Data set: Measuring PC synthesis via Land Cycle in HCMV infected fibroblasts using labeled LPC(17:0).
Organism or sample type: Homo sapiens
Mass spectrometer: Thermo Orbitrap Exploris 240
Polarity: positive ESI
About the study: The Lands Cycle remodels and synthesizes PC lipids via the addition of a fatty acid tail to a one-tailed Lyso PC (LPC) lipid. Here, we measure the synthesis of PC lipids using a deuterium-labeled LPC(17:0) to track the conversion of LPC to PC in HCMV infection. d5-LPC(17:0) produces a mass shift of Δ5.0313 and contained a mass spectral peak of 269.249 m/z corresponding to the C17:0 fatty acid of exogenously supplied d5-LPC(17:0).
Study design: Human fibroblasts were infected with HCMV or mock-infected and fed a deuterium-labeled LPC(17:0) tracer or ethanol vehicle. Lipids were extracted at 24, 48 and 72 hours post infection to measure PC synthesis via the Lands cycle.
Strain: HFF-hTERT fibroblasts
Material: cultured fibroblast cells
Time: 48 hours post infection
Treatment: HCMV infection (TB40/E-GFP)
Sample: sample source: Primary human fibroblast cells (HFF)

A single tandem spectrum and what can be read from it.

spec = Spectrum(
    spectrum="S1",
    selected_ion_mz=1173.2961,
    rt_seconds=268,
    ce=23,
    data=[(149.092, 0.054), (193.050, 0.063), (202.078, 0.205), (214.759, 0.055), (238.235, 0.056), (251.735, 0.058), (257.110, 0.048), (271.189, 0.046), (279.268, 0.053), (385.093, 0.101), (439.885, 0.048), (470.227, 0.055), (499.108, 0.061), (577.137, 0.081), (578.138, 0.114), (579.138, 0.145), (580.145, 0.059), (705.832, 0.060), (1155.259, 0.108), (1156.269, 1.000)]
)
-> Neutral losses: NH3 to 1156.269.
